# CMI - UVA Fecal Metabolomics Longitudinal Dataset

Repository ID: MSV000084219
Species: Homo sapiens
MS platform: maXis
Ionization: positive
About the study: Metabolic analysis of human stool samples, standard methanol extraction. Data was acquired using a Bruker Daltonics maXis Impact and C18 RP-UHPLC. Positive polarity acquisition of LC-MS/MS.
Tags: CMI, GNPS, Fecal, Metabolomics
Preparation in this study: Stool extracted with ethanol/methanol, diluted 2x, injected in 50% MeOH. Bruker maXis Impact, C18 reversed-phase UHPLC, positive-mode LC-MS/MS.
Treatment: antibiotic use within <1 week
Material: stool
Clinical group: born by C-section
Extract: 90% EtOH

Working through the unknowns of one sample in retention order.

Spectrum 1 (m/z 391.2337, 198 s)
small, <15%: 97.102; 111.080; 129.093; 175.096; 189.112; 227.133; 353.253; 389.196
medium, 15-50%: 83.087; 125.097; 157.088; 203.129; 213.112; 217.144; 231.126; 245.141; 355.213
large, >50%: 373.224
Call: Tentative composition C19H35O8+.
Peak formulas, by exact mass: 83.087: C6H11+ | 97.102: C7H13+ | 125.097: C8H13O+ | 189.112: C9H17O4+ | 203.129: C10H19O4+ | 213.112: C11H17O4+ | 217.144: C11H21O4+ | 245.141: C12H21O5+ | 355.213: C19H31O6+ loss of 2 H2O | 373.224: C19H33O7+ loss of H2O

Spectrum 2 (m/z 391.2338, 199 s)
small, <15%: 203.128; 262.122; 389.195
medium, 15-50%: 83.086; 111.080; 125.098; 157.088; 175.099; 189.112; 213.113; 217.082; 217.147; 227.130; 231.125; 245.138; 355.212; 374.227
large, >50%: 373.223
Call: Tentative composition C19H35O8+.
Peak formulas, by exact mass: 83.086: C6H11+ | 111.080: C7H11O+ | 189.112: C9H17O4+ | 203.128: C10H19O4+ | 213.113: C11H17O4+ | 227.130: C12H19O4+ | 231.125: C11H19O5+ | 245.138: C12H21O5+ | 355.212: C19H31O6+ loss of 2 H2O | 373.223: C19H33O7+ loss of H2O

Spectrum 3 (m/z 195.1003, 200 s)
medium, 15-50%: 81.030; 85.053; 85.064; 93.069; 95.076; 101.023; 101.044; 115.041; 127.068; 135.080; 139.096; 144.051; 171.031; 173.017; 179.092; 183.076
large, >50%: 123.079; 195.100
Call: Tentative composition C9H16NaO3+. Another ion of the same compound would help confirm this.
